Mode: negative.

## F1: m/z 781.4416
(60.9423, 7)
(71.0138, 10) = C3H3O2-
(79.9574, 14)
(80.9652, 100) = HO3S-
(94.9809, 18) = CH3O3S-
(134.9769, 7) = C3H3O4S-
(142.0434, 8)
(164.9863, 10) = C4H5O5S-
(225.0073, 12) = C6H9O7S-
(461.9834, 7)
(496.3527, 7)
(781.4396, 65) = precursor
Annotation: C38H69O14S-; most likely C38H70O14S as [M-H]-. No structure assigned. Energy setting: 27.5.

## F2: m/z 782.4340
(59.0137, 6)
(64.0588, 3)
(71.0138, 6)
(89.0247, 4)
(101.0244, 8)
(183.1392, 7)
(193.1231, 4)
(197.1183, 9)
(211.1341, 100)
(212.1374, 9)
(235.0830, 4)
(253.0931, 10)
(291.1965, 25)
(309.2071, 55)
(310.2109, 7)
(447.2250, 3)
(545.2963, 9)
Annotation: Small ions: 101.0244 C4H5O3-, 71.0138 C3H3O2-, 59.0137 C2H3O2-. Energy setting: 27.5.

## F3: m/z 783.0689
(145.0295, 2)
(173.0242, 4)
(175.0403, 2)
(185.0244, 5)
(191.0348, 3)
(201.0195, 7)
(203.0358, 5) = C11H7O4-
(229.0144, 13)
(231.0296, 5) = C12H7O5-
(245.0090, 3)
(247.0251, 3)
(249.0407, 3)
(257.0095, 11)
(258.0158, 3)
(273.0044, 2)
(275.0200, 31) = C13H7O7-
(283.9976, 4)
(299.9922, 3)
(300.9991, 100)
(302.0025, 10)
(481.0617, 7)
(783.0693, 20) = precursor
Annotation: Tentatively O=C1OC2C(O)OC3COC(=O)c4cc(O)c(O)c(O)c4-c4c(cc(O)c(O)c4O)C(=O)OC3C2OC(=O)c2cc(O)c(O)c(O)c2-c2cc1c(O)c(O)c2O or a related isomer (C34H24O22, [M-H]-). Energy setting: 27.5.
Structure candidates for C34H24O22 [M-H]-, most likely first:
- Pedunculagin, O=C1OCC2OC(O)C3OC(=O)c4cc(O)c(O)c(O)c4-c4c(cc(O)c(O)c4O)C(=O)OC3C2OC(=O)c2cc(O)c(O)c(O)c2-c2c1cc(O)c(O)c2O, p=0.35
- O=C1OCC2OC(O)C3OC(=O)c4cc(O)c(O)c(O)c4-c4c(cc(O)c(O)c4O)C(=O)OC2C3OC(=O)c2cc(O)c(O)c(O)c2-c2c1cc(O)c(O)c2O, p=0.05
- O=C1OC2C(O)OC3COC(=O)c4cc(O)c(O)c(O)c4-c4c(cc(O)c(O)c4O)C(=O)OC3C2OC(=O)c2cc(O)c(O)c(O)c2-c2cc1c(O)c(O)c2O, p=0.04
- O=C1OCC2OC3OC(=O)c4cc(O)c(O)c(O)c4-c4c(cc(O)c(O)c4O)C(=O)OC(C3O)C2OC(=O)c2cc(O)c(O)c(O)c2-c2c1cc(O)c(O)c2O, p=0.03
- something else, p=0.53

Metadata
Species named by the depositors: Persicaria chinensis
MS platform: Q Exactive
Study: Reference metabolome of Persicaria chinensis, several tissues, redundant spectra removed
